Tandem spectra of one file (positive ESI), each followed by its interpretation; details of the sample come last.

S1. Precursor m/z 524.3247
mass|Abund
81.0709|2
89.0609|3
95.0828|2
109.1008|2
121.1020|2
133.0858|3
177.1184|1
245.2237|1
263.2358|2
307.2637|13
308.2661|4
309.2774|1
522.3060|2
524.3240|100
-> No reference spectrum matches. Formula: undetermined. Low-mass fragments fit 133.0858 C6H13O3+, 109.1008 C8H13+. Often a marker: 133.0858 (polyethylene glycol unit); isomers are possible. Eluted at 407 s.

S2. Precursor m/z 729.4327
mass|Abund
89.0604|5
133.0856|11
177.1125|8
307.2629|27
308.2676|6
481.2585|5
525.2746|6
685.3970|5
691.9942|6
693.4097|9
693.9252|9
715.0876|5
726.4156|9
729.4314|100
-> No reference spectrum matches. Formula: undetermined. Precursor loses 2 H2O to 693.4097. Low-mass fragments fit 133.0856 C6H13O3+. Often a marker: 133.0856 (polyethylene glycol unit); isomers are possible. Eluted at 388 s.

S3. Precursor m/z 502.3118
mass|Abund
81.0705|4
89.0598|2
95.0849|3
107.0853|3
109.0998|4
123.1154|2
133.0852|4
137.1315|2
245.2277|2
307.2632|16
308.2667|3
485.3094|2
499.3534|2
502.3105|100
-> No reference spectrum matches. Formula: undetermined. Low-mass fragments fit 133.0852 C6H13O3+, 107.0853 C8H11+, 95.0849 C7H11+, 89.0598 C4H9O2+. Often a marker: 133.0852 (polyethylene glycol unit); isomers are possible. Eluted at 406 s.

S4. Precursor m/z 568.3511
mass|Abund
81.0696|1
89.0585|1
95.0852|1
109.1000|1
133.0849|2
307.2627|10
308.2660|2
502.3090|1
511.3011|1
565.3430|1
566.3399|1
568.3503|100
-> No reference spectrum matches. Formula: undetermined. Low-mass fragments fit 95.0852 C7H11+, 81.0696 C6H9+. Eluted at 405 s.

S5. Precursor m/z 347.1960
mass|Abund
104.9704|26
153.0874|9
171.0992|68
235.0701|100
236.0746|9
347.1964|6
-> Best ion formula, uncertain: C15H33NaO5P+. Confidence 0.82. Eluted at 379 s.
Peak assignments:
347.1964: C15H33NaO5P+ (precursor)
235.0701: C7H17NaO5P+ loss of C8H16
153.0874: C7H14NaO2+ loss of C8H19O3P
104.9704: H3NaO3P+

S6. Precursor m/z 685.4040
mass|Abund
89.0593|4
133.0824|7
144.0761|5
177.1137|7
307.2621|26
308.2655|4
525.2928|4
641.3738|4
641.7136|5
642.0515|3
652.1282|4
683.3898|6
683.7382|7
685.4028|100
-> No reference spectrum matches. Formula: undetermined. Low-mass fragments fit 144.0761 C5H10N3O2+, 89.0593 C4H9O2+. Often a marker: 89.0593 (polyethylene glycol unit); isomers are possible. Eluted at 383 s.

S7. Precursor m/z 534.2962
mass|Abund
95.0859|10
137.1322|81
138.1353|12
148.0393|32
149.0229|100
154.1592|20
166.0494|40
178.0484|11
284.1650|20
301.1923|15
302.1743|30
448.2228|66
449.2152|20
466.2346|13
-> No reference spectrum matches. Formula: undetermined. Low-mass fragments fit 154.1592 C10H20N+, 137.1322 C10H17+. Eluted at 372 s.

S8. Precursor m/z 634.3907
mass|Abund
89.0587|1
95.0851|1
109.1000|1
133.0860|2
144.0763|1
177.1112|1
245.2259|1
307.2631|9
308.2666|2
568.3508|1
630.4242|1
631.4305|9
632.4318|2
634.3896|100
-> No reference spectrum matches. Formula: undetermined. Low-mass fragments fit 144.0763 C5H10N3O2+, 133.0860 C6H13O3+, 95.0851 C7H11+. Often a marker: 133.0860 (polyethylene glycol unit); isomers are possible. Eluted at 407 s.

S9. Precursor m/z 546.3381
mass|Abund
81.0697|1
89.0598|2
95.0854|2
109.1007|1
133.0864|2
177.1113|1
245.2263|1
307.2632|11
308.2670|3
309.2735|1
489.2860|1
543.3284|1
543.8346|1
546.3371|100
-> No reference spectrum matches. Formula: undetermined. Low-mass fragments fit 109.1007 C8H13+, 95.0854 C7H11+, 89.0598 C4H9O2+, 81.0697 C6H9+. Often a marker: 89.0598 (polyethylene glycol unit); isomers are possible. Eluted at 405 s.

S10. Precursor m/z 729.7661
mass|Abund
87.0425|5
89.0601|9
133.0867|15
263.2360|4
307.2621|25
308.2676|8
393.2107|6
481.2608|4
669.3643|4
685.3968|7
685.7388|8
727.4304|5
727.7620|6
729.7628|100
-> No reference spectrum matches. Formula: undetermined. Low-mass fragments fit 89.0601 C4H9O2+. Often a marker: 89.0601 (polyethylene glycol unit); isomers are possible. Eluted at 385 s.

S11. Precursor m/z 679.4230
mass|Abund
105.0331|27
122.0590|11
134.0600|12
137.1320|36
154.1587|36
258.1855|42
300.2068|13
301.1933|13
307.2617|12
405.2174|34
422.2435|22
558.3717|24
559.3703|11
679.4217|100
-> Ion C42H55N4O4+, likely [M+H]+ of C42H54N4O4; structure open. Confidence 0.77. Eluted at 387 s.
Peak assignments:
679.4217: C42H55N4O4+ (precursor)
558.3717: C40H48NO+ loss of C2H7N3O3
422.2435: C25H32N3O3+
405.2174: C25H29N2O3+
307.2617: C20H35O2+
301.1933: C23H25+
300.2068: C18H26N3O+
258.1855: C17H24NO+
154.1587: C10H20N+
137.1320: C10H17+
134.0600: C8H8NO+
122.0590: C7H8NO+
105.0331: C7H5O+

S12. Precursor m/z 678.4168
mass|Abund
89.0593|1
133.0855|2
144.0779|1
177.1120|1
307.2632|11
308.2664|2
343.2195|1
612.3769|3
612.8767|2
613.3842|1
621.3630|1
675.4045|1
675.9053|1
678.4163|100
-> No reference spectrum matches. Formula: undetermined. Low-mass fragments fit 133.0855 C6H13O3+, 89.0593 C4H9O2+. Often a marker: 133.0855 (polyethylene glycol unit); isomers are possible. Eluted at 403 s.

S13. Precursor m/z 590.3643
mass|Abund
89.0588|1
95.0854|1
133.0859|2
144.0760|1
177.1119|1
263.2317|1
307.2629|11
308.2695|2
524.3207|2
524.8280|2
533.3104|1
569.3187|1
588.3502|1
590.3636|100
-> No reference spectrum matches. Formula: undetermined. Low-mass fragments fit 144.0760 C5H10N3O2+, 133.0859 C6H13O3+, 95.0854 C7H11+. Often a marker: 133.0859 (polyethylene glycol unit); isomers are possible. Eluted at 406 s.

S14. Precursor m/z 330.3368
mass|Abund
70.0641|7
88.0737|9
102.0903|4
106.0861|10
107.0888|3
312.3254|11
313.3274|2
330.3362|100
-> Composition C20H44NO2+; not identified further. This scan alone may not settle the call. Confidence 0.97. Eluted at 388 s.
Peak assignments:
330.3362: C20H44NO2+ (precursor)
312.3254: C20H42NO+ loss of H2O
106.0861: C4H12NO2+
102.0903: C5H12NO+
70.0641: C4H8N+
Structure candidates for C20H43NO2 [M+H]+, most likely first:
2-[hexadecyl(2-hydroxyethyl)amino]ethanol, CCCCCCCCCCCCCCCCN(CCO)CCO 0.43
not listed 0.57

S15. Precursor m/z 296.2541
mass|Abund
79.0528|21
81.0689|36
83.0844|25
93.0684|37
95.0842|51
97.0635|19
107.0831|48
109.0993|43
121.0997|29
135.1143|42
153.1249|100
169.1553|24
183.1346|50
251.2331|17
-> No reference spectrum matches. Formula: undetermined. Precursor loses CH3NO to 251.2331. Eluted at 393 s.

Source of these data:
Source given for the study: Marine Sediment
Acquired on: impact
Method: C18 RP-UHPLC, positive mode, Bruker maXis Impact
Extract: 50% methanol
Material: marine reef sediment
Project: SEED Sediment Samples Dec 2018
